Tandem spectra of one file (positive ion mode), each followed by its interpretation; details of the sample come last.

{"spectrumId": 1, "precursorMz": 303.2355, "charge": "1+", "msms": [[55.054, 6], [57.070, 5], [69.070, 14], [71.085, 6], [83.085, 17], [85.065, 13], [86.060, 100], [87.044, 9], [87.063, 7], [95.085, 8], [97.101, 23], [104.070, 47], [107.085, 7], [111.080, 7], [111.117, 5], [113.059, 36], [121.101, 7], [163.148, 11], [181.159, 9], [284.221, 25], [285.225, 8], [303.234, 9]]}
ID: Small ions: 97.101 C7H13+, 95.085 C7H11+, 87.044 C4H7O2+, 86.060 C4H8NO+, 85.065 C5H9O+, 83.085 C6H11+, 71.085 C5H11+, 69.070 C5H9+, 55.054 C4H7+. Retention time: 257 s.

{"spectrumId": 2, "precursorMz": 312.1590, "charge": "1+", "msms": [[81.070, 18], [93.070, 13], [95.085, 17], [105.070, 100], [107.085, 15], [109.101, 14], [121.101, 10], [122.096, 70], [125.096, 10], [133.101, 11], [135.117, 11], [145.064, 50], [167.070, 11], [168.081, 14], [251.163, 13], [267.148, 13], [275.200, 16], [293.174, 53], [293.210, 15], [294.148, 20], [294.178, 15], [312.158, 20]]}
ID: Tentative composition C19H22NO3+. Retention time: 259 s.
Annotated peaks: 312.158 precursor; 294.148 C19H20NO2+ (H2O lost); 168.081 C12H10N+ (C7H12O3 lost); 167.070 C9H11O3+ (C10H11N lost); 145.064 C10H9O+ (C9H13NO2 lost); 135.117 C10H15+ (C9H7NO3 lost); 133.101 C10H13+ (C9H9NO3 lost); 125.096 C8H13O+ (C11H9NO2 lost); 122.096 C8H12N+ (C11H10O3 lost); 109.101 C8H13+; 107.085 C8H11+; 105.070 C8H9+; 95.085 C7H11+; 93.070 C7H9+; 81.070 C6H9+

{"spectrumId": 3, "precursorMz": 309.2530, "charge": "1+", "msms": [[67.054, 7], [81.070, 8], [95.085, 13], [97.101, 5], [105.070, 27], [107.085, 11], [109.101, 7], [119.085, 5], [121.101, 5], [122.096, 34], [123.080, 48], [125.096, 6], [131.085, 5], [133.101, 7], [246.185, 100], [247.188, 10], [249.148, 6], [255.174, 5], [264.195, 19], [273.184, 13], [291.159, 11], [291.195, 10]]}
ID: Tentative composition C18H33N2O2+. Retention time: 259 s.
Annotated peaks: 264.195 C16H26NO2+ (C2H7N lost); 246.185 C16H24NO+ (C2H9NO lost); 133.101 C10H13+ (C8H20N2O2 lost); 131.085 C10H11+ (C8H22N2O2 lost); 125.096 C8H13O+ (C10H20N2O lost); 123.080 C8H11O+ (C10H22N2O lost); 122.096 C8H12N+ (C10H21NO2 lost); 119.085 C9H11+ (C9H22N2O2 lost); 109.101 C8H13+; 107.085 C8H11+; 105.070 C8H9+; 97.101 C7H13+; 95.085 C7H11+; 81.070 C6H9+; 67.054 C5H7+

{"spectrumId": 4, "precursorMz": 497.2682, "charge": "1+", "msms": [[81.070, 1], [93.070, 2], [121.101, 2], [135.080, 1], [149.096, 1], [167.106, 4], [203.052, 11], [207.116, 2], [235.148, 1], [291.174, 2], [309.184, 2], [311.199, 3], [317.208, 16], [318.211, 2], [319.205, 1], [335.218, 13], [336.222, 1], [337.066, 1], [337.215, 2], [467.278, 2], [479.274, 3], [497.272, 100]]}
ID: Small ions: 149.096 C10H13O+, 135.080 C9H11O+, 93.070 C7H9+, 81.070 C6H9+. Retention time: 260 s.

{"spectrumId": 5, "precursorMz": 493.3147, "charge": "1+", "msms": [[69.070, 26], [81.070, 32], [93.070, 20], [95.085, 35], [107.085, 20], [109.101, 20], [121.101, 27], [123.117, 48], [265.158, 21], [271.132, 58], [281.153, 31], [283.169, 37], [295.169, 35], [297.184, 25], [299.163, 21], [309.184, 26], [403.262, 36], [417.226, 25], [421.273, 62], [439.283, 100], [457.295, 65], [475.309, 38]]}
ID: Likely formula C28H44O7 ([M+H]+, ion C28H45O7+). Class: Steroids and steroid derivatives. Retention time: 263 s.
Annotated peaks: 457.295 C28H41O5+ (2 H2O lost); 439.283 C28H39O4+ (3 H2O lost); 421.273 C28H37O3+ (H8O4 lost); 403.262 C28H35O2+ (H10O5 lost); 271.132 C17H19O3+; 265.158 C19H21O+; 123.117 C9H15+; 109.101 C8H13+; 107.085 C8H11+; 95.085 C7H11+; 93.070 C7H9+; 81.070 C6H9+; 69.070 C5H9+

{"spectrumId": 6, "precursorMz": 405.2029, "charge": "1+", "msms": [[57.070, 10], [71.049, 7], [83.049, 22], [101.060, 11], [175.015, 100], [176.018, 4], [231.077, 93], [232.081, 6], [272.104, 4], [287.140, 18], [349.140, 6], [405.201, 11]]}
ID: Small ions: 101.060 C5H9O2+, 83.049 C5H7O+, 71.049 C4H7O+, 57.070 C4H9+. Formula candidates: C24H30NaO4+ (score 0.24, explains 89%). Retention time: 263 s.

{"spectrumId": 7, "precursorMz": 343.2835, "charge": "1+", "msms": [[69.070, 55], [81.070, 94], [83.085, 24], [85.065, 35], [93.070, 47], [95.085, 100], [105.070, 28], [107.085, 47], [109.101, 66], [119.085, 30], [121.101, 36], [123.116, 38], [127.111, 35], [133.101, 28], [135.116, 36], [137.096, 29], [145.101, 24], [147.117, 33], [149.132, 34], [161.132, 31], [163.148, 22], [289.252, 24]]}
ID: Likely formula C20H38O4 ([M+H]+, ion C20H39O4+). Retention time: 267 s.
Annotated peaks: 289.252 C20H33O+ (3 H2O lost); 163.148 C12H19+ (C8H20O4 lost); 161.132 C12H17+ (C8H22O4 lost); 149.132 C11H17+ (C9H22O4 lost); 147.117 C11H15+ (C9H24O4 lost); 145.101 C11H13+ (C9H26O4 lost); 137.096 C9H13O+; 135.116 C10H15+; 133.101 C10H13+; 127.111 C8H15O+; 123.116 C9H15+; 119.085 C9H11+; 109.101 C8H13+; 107.085 C8H11+; 105.070 C8H9+; 95.085 C7H11+; 93.070 C7H9+; 85.065 C5H9O+; 83.085 C6H11+; 81.070 C6H9+; 69.070 C5H9+

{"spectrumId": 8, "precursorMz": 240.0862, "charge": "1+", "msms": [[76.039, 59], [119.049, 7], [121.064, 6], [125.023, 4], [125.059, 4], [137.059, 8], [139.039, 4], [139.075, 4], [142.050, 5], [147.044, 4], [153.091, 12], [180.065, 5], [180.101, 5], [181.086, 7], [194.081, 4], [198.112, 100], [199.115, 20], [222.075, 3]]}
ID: Small ions: 137.059 C8H9O2+, 121.064 C8H9O+, 76.039 C2H6NO2+. Retention time: 267 s.

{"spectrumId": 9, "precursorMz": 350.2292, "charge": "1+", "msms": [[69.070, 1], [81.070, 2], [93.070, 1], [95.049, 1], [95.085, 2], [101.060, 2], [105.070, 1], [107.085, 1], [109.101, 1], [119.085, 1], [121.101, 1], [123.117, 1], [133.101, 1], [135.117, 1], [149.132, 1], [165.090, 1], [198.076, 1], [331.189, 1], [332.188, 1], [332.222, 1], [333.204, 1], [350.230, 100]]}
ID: Tentative composition C18H33NNaO4+. Another ion of the same compound would help confirm this. Retention time: 269 s.
Annotated peaks: 350.230 precursor; 333.204 C18H30NaO4+ (NH3 lost); 165.090 C10H13O2+ (C8H20NNaO2 lost); 149.132 C11H17+; 135.117 C10H15+; 133.101 C10H13+; 123.117 C9H15+; 119.085 C9H11+; 109.101 C8H13+; 107.085 C8H11+; 105.070 C8H9+; 101.060 C5H9O2+; 95.085 C7H11+; 95.049 C6H7O+; 93.070 C7H9+; 81.070 C6H9+; 69.070 C5H9+

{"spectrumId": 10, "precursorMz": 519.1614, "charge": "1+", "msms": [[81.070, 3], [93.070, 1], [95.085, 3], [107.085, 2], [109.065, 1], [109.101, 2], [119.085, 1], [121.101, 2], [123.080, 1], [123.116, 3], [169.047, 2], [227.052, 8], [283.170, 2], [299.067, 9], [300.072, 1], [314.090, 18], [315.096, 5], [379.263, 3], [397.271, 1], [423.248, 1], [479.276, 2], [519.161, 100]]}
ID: Tentative composition C27H28NaO9+. Retention time: 270 s.
Annotated peaks: 519.161 precursor; 314.090 C19H15NaO3+•; 299.067 C18H12NaO3+; 227.052 C8H12NaO6+; 169.047 C6H10NaO4+; 123.116 C9H15+; 123.080 C8H11O+; 119.085 C9H11+; 109.101 C8H13+; 109.065 C7H9O+; 107.085 C8H11+; 95.085 C7H11+; 93.070 C7H9+; 81.070 C6H9+

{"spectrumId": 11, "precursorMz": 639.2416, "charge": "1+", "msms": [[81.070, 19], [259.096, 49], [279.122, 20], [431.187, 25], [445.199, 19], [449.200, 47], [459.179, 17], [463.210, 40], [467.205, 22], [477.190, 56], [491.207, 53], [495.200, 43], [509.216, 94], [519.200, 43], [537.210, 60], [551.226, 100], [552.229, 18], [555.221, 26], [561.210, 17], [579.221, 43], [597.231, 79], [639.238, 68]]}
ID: Neutral losses: C2H2O to 597.231, C2H4O2 to 579.221, C6H10O5 to 477.190, C6H8O6 to 463.210. Small ions: 81.070 C6H9+. Retention time: 270 s.

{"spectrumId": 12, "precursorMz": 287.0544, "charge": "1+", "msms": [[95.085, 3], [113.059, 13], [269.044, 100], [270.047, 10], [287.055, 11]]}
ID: Tentative composition C15H11O6+. Retention time: 272 s.
Annotated peaks: 287.055 precursor; 269.044 C15H9O5+ (H2O lost)

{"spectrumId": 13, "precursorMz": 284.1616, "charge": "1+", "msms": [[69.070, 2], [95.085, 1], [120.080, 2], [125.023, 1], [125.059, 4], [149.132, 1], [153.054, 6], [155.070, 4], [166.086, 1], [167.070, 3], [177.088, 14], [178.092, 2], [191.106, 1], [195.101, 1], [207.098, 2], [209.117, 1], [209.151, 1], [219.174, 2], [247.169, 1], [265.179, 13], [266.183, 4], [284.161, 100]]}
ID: Tentative composition C16H23NNaO2+. Retention time: 272 s.
Annotated peaks: 284.161 precursor; 247.169 C16H23O2+ (NNa lost); 219.174 C15H23O+ (CNNaO lost); 191.106 C12H15O2+ (C4H8NNa lost); 177.088 C9H14NaO2+ (C7H9N lost); 167.070 C10H10NNa+•; 166.086 C9H12NO2+ (C7H11Na lost); 155.070 C9H10NNa+•; 153.054 C9H8NNa+•; 149.132 C11H17+ (C5H6NNaO2 lost); 125.059 C7H9O2+ (C9H14NNa lost); 120.080 C8H10N+ (C8H13NaO2 lost); 95.085 C7H11+ (C9H12NNaO2 lost); 69.070 C5H9+

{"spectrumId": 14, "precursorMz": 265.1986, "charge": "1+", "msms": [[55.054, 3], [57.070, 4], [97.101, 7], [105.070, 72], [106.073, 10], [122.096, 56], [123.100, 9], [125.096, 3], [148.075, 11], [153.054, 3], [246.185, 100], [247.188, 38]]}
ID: Small ions: 105.070 C8H9+, 97.101 C7H13+. Retention time: 273 s.

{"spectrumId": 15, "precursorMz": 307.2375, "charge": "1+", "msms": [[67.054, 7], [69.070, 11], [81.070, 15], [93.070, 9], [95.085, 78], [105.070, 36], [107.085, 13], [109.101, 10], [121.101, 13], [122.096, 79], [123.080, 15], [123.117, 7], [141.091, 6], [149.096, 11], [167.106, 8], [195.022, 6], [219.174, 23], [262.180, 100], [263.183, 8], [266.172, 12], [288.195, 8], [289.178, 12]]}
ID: Tentative composition C18H31N2O2+. Retention time: 276 s.
Annotated peaks: 262.180 C16H24NO2+ (C2H7N lost); 219.174 C15H23O+ (C3H8N2O lost); 167.106 C10H15O2+ (C8H16N2 lost); 149.096 C10H13O+ (C8H18N2O lost); 141.091 C8H13O2+ (C10H18N2 lost); 123.117 C9H15+ (C9H16N2O2 lost); 123.080 C8H11O+ (C10H20N2O lost); 122.096 C8H12N+ (C10H19NO2 lost); 109.101 C8H13+ (C10H18N2O2 lost); 107.085 C8H11+; 105.070 C8H9+; 95.085 C7H11+; 93.070 C7H9+; 81.070 C6H9+; 69.070 C5H9+; 67.054 C5H7+

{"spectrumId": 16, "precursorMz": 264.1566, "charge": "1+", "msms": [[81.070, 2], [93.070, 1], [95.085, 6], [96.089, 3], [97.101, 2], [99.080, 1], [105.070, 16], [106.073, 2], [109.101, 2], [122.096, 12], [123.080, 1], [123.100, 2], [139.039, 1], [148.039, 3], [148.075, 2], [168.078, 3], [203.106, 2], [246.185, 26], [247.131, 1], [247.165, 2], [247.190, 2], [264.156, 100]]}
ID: Small ions: 122.096 C8H12N+, 109.101 C8H13+, 97.101 C7H13+, 95.085 C7H11+, 81.070 C6H9+. Retention time: 281 s.

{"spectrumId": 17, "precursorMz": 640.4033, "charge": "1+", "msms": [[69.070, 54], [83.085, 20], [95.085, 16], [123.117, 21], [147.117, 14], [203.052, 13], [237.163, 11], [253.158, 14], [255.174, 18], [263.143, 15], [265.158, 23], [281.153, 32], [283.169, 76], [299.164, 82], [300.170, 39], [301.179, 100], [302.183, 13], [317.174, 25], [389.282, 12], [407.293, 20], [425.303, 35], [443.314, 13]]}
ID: Small ions: 147.117 C11H15+, 123.117 C9H15+, 95.085 C7H11+, 83.085 C6H11+, 69.070 C5H9+. Retention time: 281 s.

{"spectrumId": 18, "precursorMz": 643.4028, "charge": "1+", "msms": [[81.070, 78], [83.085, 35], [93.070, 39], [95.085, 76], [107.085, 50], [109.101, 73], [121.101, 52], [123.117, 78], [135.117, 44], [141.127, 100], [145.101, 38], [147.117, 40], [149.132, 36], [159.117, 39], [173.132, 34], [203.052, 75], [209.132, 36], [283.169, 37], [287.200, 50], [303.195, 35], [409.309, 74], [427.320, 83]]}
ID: Small ions: 173.132 C13H17+, 159.117 C12H15+, 149.132 C11H17+, 147.117 C11H15+, 145.101 C11H13+, 141.127 C9H17O+, 135.117 C10H15+, 123.117 C9H15+, 109.101 C8H13+, 107.085 C8H11+, 95.085 C7H11+, 93.070 C7H9+, 83.085 C6H11+, 81.070 C6H9+. Formula candidates: C33H56N4NaO7+ (score 0.13, explains 100%). Retention time: 282 s.

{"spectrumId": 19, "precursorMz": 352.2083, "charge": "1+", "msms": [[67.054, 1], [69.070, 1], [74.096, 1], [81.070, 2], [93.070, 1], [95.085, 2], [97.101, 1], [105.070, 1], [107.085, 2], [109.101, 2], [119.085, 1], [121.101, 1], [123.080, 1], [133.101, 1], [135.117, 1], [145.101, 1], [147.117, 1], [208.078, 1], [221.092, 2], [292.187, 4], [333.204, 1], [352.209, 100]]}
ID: Likely formula C17H31NO5 ([M+Na]+, ion C17H31NNaO5+). Another ion of the same compound would help confirm this. Retention time: 282 s.
Annotated peaks: 352.209 precursor; 292.187 C15H27NNaO3+ (C2H4O2 lost); 147.117 C11H15+; 145.101 C11H13+; 135.117 C10H15+; 133.101 C10H13+; 123.080 C8H11O+; 119.085 C9H11+; 109.101 C8H13+; 107.085 C8H11+; 105.070 C8H9+; 97.101 C7H13+; 95.085 C7H11+; 93.070 C7H9+; 81.070 C6H9+; 74.096 C4H12N+; 69.070 C5H9+; 67.054 C5H7+

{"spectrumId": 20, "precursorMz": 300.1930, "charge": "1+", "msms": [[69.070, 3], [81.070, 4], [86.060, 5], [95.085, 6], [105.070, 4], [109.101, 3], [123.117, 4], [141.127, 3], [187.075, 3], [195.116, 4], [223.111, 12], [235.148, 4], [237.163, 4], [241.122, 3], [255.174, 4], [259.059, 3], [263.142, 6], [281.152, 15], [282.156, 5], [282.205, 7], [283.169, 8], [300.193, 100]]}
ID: The ion is C17H27NNaO2+. Another ion of the same compound would help confirm this. Retention time: 283 s.

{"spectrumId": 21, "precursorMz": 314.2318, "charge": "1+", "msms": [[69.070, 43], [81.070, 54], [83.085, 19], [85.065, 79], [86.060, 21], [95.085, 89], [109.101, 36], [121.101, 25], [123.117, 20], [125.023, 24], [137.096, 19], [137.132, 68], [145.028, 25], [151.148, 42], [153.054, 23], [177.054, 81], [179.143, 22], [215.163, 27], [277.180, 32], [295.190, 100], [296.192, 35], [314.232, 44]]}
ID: The ion is C17H32NO4+. Retention time: 284 s.
Annotated peaks: 314.232 precursor; 215.163 C12H23O3+ (C5H9NO lost); 179.143 C12H19O+ (C5H13NO3 lost); 153.054 C8H9O3+ (C9H23NO lost); 151.148 C11H19+ (C6H13NO4 lost); 137.132 C10H17+ (C7H15NO4 lost); 137.096 C9H13O+ (C8H19NO3 lost); 125.023 C6H5O3+ (C11H27NO lost); 123.117 C9H15+ (C8H17NO4 lost); 109.101 C8H13+; 95.085 C7H11+; 86.060 C4H8NO+; 85.065 C5H9O+; 83.085 C6H11+; 81.070 C6H9+; 69.070 C5H9+

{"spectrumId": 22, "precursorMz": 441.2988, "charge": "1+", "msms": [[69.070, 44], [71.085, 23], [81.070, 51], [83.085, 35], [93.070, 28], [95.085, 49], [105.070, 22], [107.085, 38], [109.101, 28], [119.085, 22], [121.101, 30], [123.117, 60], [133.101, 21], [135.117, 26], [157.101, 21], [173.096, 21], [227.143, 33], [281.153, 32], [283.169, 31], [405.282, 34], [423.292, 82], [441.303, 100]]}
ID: Small ions: 157.101 C12H13+, 135.117 C10H15+, 133.101 C10H13+, 123.117 C9H15+, 119.085 C9H11+, 109.101 C8H13+, 107.085 C8H11+, 105.070 C8H9+, 95.085 C7H11+, 93.070 C7H9+, 83.085 C6H11+, 81.070 C6H9+, 71.085 C5H11+, 69.070 C5H9+. Retention time: 285 s.

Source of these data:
Source: Alternaria
Instrument: Q Exactive
Study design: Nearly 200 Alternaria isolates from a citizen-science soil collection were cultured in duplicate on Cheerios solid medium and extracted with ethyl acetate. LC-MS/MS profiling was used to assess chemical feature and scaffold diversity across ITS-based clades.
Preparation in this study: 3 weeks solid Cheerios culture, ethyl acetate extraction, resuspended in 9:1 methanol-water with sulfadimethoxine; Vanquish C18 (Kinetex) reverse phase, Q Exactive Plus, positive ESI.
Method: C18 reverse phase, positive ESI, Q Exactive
Time: 3 weeks
Extract: ethyl acetate
Material: fungal culture extract
Dataset: Chemical and Genetic Fungal Diversity
Tags: LCMS, ALTERNARIA
Accession: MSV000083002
